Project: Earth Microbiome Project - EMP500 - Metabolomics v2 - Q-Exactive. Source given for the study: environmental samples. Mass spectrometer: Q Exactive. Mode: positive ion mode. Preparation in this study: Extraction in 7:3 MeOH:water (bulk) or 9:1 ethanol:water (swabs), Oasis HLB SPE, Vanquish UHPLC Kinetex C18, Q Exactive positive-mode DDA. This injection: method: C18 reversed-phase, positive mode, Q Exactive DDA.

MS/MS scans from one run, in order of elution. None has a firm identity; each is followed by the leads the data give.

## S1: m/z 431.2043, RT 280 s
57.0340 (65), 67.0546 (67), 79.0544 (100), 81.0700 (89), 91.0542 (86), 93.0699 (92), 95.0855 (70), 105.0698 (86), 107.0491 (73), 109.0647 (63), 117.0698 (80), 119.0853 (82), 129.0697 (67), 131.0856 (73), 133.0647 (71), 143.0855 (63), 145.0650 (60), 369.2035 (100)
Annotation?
Fragment formulas: 369.2035 C21H30NaO4+, 93.0699 C7H9+, 81.0700 C6H9+, 79.0544 C6H7+. Tentative composition C22H32NaO7+.

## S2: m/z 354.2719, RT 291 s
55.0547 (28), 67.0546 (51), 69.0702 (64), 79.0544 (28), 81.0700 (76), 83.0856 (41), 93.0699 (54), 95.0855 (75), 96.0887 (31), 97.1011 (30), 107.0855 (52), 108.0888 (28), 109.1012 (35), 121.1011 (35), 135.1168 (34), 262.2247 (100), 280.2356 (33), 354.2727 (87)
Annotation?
Ion formula C21H37O4+; adduct and structure open. The selected precursor is its M+1 isotope peak.

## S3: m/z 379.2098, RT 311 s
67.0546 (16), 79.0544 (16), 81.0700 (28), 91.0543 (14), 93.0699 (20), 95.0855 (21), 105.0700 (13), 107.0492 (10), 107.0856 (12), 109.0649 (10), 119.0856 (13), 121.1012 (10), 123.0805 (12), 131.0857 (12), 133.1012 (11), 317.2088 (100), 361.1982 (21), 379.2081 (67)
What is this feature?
Mass differences fit H2O to 361.1982. Tentative composition C19H32NaO6+. Another ion of the same compound would help confirm this.

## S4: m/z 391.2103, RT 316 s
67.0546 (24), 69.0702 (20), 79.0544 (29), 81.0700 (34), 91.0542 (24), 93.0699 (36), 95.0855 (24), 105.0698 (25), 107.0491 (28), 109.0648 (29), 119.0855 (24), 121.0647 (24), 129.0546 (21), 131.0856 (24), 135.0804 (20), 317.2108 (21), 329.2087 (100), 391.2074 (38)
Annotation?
Mass differences fit C2H2O3 to 317.2108. Main product ions: 329.2087 C19H30NaO3+, 109.0648 C7H9O+, 107.0491 C7H7O+, 93.0699 C7H9+, 81.0700 C6H9+, 79.0544 C6H7+. Likely formula C20H32O6 ([M+Na]+, ion C20H32NaO6+).

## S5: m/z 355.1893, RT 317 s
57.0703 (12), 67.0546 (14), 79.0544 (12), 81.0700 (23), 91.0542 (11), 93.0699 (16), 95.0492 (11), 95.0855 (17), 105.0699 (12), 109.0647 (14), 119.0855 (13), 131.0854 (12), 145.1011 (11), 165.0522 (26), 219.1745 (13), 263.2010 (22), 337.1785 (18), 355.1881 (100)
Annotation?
Mass differences fit H2O to 337.1785. Likely formula C20H28O4 ([M+Na]+, ion C20H28NaO4+). A better scan would help confirm this.

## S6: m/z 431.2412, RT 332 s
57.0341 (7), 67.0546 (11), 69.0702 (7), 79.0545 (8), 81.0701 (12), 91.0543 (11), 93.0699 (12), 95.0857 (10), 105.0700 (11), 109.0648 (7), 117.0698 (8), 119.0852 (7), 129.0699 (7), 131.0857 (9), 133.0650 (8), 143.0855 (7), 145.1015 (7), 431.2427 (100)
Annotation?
Tentative composition C23H36NaO6+. Another ion of the same compound would help confirm this.

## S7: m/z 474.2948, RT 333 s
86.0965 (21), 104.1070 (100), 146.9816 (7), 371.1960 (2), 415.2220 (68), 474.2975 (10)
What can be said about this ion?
Mass differences fit C3H9N to 415.2220. Peaks explained: 415.2220 C19H37NaO6P+, 146.9816 C2H5NaO4P+, 104.1070 C5H14NO+, 86.0965 C5H12N+. Tentatively the lipid LPC O-14:1 (C22H46NO6P, [M+Na]+).

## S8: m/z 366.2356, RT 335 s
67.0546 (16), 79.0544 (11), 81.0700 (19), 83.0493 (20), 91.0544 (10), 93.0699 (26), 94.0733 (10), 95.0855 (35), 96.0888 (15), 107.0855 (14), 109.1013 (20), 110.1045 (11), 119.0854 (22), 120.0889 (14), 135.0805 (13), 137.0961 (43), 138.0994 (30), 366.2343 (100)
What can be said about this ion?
Tentative composition C21H33O5+. The selected precursor is its M+1 isotope peak.
